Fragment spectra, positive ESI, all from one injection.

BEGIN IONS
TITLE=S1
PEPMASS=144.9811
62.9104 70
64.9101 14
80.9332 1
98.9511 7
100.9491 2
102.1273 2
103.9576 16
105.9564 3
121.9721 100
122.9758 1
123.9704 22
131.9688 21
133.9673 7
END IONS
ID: Reads as inorganic or metal-containing ion. tR 11.8 min.

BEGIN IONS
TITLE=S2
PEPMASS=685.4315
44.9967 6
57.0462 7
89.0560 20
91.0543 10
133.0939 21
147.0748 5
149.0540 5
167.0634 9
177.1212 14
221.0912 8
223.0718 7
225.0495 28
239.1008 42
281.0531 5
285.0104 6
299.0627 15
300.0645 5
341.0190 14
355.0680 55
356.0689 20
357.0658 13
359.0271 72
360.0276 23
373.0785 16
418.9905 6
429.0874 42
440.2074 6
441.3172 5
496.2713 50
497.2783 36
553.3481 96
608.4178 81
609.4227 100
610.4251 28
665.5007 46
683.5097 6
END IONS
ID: Tentative composition C42H63NaO4P+. Another ion of the same compound would help confirm this. tR 11.9 min.

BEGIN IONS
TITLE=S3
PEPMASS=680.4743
57.0465 2
439.2015 2
495.2693 30 C30H40O4P+
496.2723 8
497.2765 1
551.3406 80
552.3441 27
553.3459 6
607.4152 100
608.4191 39
609.4238 8
610.4249 1
663.4940 43
664.4980 18
665.5003 4
END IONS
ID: Tentative composition C42H67NO4P+. This scan alone may not settle the call. tR 11.9 min.

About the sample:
Organism or sample type: Taonia atomaria
Instrument: LCMS-qTOF
Preparation in this study: Algal surface extracted for 5 s in methanol; analysed by LC-qTOF mass spectrometry.
Run details: extract: methanol, 5 s surface dip; material: algal surface extract
Dataset: Taonia atomaria EMPREINTES project
Tags: Seaweed Surface Metabolomics
